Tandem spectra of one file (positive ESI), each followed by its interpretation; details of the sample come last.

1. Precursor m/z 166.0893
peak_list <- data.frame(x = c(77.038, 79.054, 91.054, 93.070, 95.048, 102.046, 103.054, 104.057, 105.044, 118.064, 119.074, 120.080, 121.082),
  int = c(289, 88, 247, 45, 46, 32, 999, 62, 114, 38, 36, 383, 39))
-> Tentatively Phenylalanine, NC(Cc1ccccc1)C(=O)O or a related isomer (C9H11NO2, [M+H]+). (p = 0.52). RT 0.5 min.
Structure candidates for C9H11NO2 [M+H]+, most likely first: 35% Phenylalanine, NC(Cc1ccccc1)C(=O)O; 65% none of these
Annotated peaks: 120.080 C8H10N+ (loss of CH2O2); 103.054 C8H7+ (loss of CH5NO2); 95.048 C6H7O+ (loss of C3H5NO); 93.070 C7H9+ (loss of C2H3NO2); 91.054 C7H7+ (loss of C2H5NO2); 79.054 C6H7+ (loss of C3H5NO2); 77.038 C6H5+ (loss of C3H7NO2)

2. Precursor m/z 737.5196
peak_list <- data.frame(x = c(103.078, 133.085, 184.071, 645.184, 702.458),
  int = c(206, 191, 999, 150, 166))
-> C41H74N2O7P+; most likely C41H73N2O7P as [M+H]+. No structure assigned. (p = 0.74). RT 6.7 min.

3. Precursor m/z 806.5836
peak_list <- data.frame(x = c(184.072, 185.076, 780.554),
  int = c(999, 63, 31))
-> Best ion formula, uncertain: C43H85NO10P+. A better scan would help confirm this. (p = 0.77). RT 7.4 min.

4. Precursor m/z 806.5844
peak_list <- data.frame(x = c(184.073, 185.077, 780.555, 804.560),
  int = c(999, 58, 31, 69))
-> C43H85NO10P+; most likely C43H84NO10P as [M+H]+. No structure assigned. Likely class: Glycerophospholipids. A better scan would help confirm this. (p = 0.74). RT 7.5 min.

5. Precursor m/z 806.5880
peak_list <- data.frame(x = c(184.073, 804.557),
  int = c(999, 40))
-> C43H85NO10P+; most likely C43H84NO10P as [M+H]+. No structure assigned. Likely class: Glycerophospholipids. (p = 0.84). RT 7.5 min.

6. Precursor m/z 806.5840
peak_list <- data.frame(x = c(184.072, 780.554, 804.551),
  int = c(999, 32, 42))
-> Best ion formula, uncertain: C43H85NO10P+. A better scan would help confirm this. (p = 0.79). RT 7.6 min.

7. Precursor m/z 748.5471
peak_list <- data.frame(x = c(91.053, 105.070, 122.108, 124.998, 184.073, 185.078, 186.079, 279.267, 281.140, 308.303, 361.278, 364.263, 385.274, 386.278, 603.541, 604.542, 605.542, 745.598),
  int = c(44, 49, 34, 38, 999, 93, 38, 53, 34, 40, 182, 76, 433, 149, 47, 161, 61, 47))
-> Best ion formula, uncertain: C40H79NO9P+. (p = 0.61). RT 7.8 min.
Annotated peaks: 604.542 C35H75NO4P+ (loss of C5H4O5); 279.267 C19H35O+; 105.070 C8H9+; 91.053 C7H7+

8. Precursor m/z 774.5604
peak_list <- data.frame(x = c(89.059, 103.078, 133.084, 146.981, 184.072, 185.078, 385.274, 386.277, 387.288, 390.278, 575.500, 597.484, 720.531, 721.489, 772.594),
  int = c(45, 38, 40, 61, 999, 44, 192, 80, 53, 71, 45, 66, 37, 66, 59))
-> Best ion formula, uncertain: C42H81NO9P+. (p = 0.56). RT 8.8 min.
Annotated peaks: 387.288 C25H39O3+

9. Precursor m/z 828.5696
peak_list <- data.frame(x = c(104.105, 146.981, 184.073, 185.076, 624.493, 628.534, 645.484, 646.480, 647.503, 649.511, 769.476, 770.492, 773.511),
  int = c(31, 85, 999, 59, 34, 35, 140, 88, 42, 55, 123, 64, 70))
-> Best ion formula, uncertain: C45H83NO10P+. (p = 0.51). RT 9.1 min.
Annotated peaks: 770.492 C41H73NO10P+ (loss of C4H10)

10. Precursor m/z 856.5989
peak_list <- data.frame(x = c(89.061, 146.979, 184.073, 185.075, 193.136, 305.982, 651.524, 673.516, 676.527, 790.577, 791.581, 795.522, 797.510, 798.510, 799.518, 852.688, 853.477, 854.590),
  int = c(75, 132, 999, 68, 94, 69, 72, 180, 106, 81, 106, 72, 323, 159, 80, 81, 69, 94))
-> Best ion formula, uncertain: C47H89KNNaO6P+. This ion alone may not settle the call. (p = 0.67). RT 9.3 min.
Annotated peaks: 798.510 C43H79KNNaO6P+ (loss of C4H10)

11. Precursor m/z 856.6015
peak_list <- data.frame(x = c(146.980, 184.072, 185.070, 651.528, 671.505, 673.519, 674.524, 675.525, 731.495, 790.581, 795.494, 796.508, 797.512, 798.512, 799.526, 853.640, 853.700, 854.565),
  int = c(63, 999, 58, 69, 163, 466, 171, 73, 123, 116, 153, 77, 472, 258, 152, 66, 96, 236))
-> Best ion formula, uncertain: C47H89KNNaO6P+. This ion alone may not settle the call. (p = 0.58). RT 9.3 min.
Annotated peaks: 798.512 C43H79KNNaO6P+ (loss of C4H10)

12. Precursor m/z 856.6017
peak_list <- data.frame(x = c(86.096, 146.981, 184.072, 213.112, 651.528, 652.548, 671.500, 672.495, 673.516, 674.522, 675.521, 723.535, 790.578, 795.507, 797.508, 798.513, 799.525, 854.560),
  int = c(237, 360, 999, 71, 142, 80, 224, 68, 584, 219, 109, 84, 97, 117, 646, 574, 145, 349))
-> Best ion formula, uncertain: C47H89KNNaO6P+. This ion alone may not settle the call. (p = 0.73). RT 9.4 min.
Annotated peaks: 798.513 C43H79KNNaO6P+ (loss of C4H10); 146.981 C2H5NaO4P+; 86.096 C5H12N+

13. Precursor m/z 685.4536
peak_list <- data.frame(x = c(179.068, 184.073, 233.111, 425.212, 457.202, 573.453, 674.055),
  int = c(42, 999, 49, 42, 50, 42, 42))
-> Tentatively the lipid PC 28:5 (C36H62NO8P, [M+NH4]+). (p = 0.59). RT 10.1 min.
Annotated peaks: 457.202 C22H34O8P+

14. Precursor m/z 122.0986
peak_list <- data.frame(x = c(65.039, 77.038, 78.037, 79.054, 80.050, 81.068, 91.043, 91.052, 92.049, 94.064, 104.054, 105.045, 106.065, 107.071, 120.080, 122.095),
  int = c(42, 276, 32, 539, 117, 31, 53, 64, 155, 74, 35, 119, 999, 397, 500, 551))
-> C8H12N+; most likely C8H11N as [M+H]+. No structure assigned. (p = 0.88). RT 12.1 min.
Structure candidates for C8H11N [M+H]+, most likely first: 25% 2,4,6-Trimethylpyridine, Cc1cc(C)nc(C)c1; 7% 2,4-Dimethylaniline, Cc1ccc(N)c(C)c1; 4% N,N-Dimethylaniline, CN(C)c1ccccc1; 64% none of these
Annotated peaks: 122.095 precursor; 106.065 C7H8N+ (loss of CH4); 94.064 C6H8N+ (loss of C2H4); 92.049 C6H6N+ (loss of C2H6); 80.050 C5H6N+ (loss of C3H6); 79.054 C6H7+ (loss of C2H5N); 77.038 C6H5+ (loss of C2H7N); 65.039 C5H5+ (loss of C3H7N)

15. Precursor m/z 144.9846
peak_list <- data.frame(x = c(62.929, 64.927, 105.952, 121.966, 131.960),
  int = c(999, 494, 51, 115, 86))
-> Likely inorganic or metal-containing ion. (p = 0.80). RT 12.2 min.

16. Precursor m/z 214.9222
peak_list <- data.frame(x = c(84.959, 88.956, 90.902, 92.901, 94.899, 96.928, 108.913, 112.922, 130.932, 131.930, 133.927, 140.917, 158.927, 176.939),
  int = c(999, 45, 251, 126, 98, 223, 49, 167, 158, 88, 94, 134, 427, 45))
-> Likely inorganic or metal-containing ion. (p = 0.80). RT 12.2 min.

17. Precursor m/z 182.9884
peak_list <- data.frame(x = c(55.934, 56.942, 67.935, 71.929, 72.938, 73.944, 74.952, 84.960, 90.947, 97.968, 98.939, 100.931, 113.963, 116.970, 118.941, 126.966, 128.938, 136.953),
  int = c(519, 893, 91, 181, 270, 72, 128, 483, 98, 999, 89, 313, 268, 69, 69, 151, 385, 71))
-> Likely inorganic or metal-containing ion. (p = 0.80). RT 12.3 min.

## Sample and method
Sample origin: Homo sapiens
Instrument: maXis
Study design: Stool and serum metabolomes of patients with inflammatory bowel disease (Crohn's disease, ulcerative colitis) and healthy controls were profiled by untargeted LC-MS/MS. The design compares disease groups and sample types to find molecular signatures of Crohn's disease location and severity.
This injection: clinical group: inflammatory bowel disease; material: blood serum
Dataset: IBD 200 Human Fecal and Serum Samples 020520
Keywords: human, fecal, IBD
